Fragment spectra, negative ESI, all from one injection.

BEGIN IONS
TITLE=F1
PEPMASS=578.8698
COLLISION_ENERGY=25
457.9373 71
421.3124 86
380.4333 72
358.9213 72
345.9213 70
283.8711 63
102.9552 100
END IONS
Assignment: Likely inorganic or metal-containing ion. Estimated probability 0.65. Eluted at 1400 s.

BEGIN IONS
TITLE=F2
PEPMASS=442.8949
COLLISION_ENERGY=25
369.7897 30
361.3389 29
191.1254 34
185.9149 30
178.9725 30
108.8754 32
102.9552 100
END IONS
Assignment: Likely inorganic or metal-containing ion. Estimated probability 0.65. Eluted at 1264 s.

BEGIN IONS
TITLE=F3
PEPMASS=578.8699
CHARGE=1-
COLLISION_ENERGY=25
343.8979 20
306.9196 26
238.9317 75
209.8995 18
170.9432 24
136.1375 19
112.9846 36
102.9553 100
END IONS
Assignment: Likely inorganic or metal-containing ion. Estimated probability 0.80. Eluted at 1190 s.

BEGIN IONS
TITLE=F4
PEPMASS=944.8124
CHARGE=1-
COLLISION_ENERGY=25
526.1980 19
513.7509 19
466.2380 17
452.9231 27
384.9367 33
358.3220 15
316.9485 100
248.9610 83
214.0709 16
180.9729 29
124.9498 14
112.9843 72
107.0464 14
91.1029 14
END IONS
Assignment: Reads as salt cluster ion (C14H10O24F6Na10K-). Estimated probability 0.70. Eluted at 1233 s.

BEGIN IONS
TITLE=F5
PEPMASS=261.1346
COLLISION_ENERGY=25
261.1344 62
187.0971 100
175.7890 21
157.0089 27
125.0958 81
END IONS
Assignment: Tentative composition C12H21O6-. Eluted at 1392 s.

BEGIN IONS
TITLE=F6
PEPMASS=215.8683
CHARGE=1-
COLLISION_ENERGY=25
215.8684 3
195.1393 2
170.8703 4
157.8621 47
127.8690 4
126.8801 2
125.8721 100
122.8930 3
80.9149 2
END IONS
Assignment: Likely inorganic or metal-containing ion. Estimated probability 0.80. Eluted at 1220 s.

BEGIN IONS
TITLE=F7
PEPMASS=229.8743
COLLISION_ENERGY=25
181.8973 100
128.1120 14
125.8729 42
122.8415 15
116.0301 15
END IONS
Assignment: Likely inorganic or metal-containing ion. Estimated probability 0.65. Eluted at 1294 s.

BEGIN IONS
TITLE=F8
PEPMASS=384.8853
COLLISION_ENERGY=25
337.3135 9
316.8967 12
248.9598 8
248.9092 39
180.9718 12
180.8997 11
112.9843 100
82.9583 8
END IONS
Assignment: Likely inorganic or metal-containing ion. Estimated probability 0.80. The spectrum may be mixed. Eluted at 1291 s.

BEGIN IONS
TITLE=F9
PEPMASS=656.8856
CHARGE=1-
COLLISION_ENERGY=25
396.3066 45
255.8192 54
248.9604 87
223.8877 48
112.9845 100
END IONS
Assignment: Likely inorganic or metal-containing ion. Estimated probability 0.65. Eluted at 1326 s.

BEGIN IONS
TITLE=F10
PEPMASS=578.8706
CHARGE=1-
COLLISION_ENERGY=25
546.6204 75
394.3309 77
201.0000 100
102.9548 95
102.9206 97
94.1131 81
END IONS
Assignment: Likely inorganic or metal-containing ion. This scan alone may not settle the call. Estimated probability 0.78. Eluted at 1262 s.

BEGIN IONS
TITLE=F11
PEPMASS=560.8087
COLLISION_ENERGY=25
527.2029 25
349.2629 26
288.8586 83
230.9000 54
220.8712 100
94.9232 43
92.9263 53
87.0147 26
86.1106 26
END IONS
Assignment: Likely inorganic or metal-containing ion. Estimated probability 0.80. Eluted at 1218 s.

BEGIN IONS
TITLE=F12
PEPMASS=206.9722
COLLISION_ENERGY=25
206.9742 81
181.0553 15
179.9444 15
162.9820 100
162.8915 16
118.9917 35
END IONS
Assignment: Likely inorganic or metal-containing ion. Estimated probability 0.65. Eluted at 1294 s.

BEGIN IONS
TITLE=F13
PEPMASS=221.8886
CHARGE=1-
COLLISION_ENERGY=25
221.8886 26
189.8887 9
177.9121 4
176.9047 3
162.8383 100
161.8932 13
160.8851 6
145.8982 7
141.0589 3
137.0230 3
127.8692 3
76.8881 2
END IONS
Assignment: Likely inorganic or metal-containing ion. Estimated probability 0.80. Eluted at 1219 s.

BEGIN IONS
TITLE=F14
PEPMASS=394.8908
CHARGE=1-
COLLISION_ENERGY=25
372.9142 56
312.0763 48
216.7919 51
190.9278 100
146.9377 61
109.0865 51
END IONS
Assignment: Likely inorganic or metal-containing ion. Estimated probability 0.65. Eluted at 1345 s.

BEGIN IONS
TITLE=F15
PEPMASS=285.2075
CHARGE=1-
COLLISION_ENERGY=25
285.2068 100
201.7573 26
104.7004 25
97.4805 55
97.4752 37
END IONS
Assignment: Tentative composition C16H29O4-. This scan alone may not settle the call. Some main peaks are unassigned, so the spectrum may be mixed. Eluted at 1325 s.

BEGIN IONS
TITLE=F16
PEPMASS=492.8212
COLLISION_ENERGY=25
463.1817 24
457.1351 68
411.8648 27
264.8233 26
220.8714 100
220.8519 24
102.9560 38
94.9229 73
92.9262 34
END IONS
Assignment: Likely inorganic or metal-containing ion. Estimated probability 0.80. Eluted at 1220 s.

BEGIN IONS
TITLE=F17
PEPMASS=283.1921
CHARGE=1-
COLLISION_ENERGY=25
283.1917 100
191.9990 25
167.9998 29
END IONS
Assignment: Tentative composition C16H27O4-. This scan alone may not settle the call. The spectrum may be mixed. Eluted at 1268 s.

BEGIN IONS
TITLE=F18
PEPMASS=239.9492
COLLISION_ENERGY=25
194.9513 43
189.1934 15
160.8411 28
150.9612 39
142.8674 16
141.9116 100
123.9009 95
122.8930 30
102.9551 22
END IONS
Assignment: Likely inorganic or metal-containing ion. Estimated probability 0.80. Eluted at 1219 s.

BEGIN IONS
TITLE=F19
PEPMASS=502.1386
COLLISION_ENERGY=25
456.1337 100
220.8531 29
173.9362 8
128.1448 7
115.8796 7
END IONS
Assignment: Mass differences fit CH2O2 to 456.1337. No confident formula. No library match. Eluted at 1192 s.

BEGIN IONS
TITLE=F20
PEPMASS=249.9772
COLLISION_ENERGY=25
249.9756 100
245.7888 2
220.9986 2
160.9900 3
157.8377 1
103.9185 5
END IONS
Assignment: Likely inorganic or metal-containing ion. Estimated probability 0.65. Eluted at 1339 s.

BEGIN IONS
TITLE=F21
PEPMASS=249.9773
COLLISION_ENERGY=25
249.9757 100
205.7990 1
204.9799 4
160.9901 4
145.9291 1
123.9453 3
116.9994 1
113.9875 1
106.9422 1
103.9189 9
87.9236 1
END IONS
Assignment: Likely inorganic or metal-containing ion. Estimated probability 0.80. Eluted at 1224 s.

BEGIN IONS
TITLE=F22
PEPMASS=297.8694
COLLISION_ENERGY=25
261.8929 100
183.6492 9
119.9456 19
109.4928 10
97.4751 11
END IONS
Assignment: Likely inorganic or metal-containing ion. Estimated probability 0.80. Eluted at 1181 s.

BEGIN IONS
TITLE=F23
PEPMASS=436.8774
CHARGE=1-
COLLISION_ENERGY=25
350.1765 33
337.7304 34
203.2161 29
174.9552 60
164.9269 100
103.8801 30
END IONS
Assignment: Likely inorganic or metal-containing ion. Estimated probability 0.65. Eluted at 1348 s.

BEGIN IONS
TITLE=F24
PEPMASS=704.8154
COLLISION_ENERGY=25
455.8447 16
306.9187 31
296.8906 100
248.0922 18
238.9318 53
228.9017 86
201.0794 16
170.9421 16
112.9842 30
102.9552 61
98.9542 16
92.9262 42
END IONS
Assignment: Reads as salt cluster ion (C9H9O18Cl2Na10-). Estimated probability 0.92. Eluted at 1227 s.

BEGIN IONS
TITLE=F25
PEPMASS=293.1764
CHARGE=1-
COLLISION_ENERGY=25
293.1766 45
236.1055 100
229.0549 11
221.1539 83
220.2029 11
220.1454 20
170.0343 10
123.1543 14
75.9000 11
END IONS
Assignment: Likely formula C17H26O4 ([M-H]-, ion C17H25O4-). This scan alone may not settle the call. Estimated probability 0.92. Eluted at 1334 s.
Ranked candidates for C17H26O4 [M-H]-: CC(C)(C)C1=CC(O)(CCC(=O)O)C=C(C(C)(C)C)C1=O, p=5% | CCOC(=O)C1=CC(O)(C(C)(C)C)C(=O)C(C(C)(C)C)=C1, p=4% | CCOC(=O)c1cc(O)c(C(C)(C)C)c(C(C)(C)C)c1O (in silico), p=3% | other, p=88%
Peak assignments: 221.1539 = C14H21O2- (loss of C3H4O2) | 236.1055 = C13H16O4-• | 293.1766 = C17H25O4- (precursor)

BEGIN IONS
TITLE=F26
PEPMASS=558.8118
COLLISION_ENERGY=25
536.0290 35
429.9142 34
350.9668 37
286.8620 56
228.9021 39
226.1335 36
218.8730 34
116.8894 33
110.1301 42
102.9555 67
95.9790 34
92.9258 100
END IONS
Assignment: Likely inorganic or metal-containing ion. Estimated probability 0.80. Eluted at 1219 s.

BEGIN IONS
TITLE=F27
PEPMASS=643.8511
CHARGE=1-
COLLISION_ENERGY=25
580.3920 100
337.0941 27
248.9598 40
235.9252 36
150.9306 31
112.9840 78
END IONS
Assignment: Likely inorganic or metal-containing ion. Estimated probability 0.65. Eluted at 1230 s.

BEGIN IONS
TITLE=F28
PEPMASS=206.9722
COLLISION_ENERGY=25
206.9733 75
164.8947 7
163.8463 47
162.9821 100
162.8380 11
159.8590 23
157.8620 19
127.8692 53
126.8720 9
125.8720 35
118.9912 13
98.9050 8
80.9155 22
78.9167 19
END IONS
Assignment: Likely inorganic or metal-containing ion. Estimated probability 0.80. Eluted at 1360 s.

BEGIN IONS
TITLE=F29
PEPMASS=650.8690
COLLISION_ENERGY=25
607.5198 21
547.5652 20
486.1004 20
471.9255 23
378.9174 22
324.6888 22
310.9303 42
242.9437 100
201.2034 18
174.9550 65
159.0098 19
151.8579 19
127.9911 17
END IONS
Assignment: Likely inorganic or metal-containing ion. Estimated probability 0.65. Eluted at 1396 s.

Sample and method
Instrument: Thermo Q Exactive Orbitrap
Method: negative ion mode
Run type: pooled QC
Run details: chromatography: Reversed phase; ACQUITY UPLC CSH C18 (150 x 2.1mm,1.7um); sample source: Renal cancer cells (RCC4) Factor Value[Ion; material: Renal cancer cells (RCC4)
Dataset: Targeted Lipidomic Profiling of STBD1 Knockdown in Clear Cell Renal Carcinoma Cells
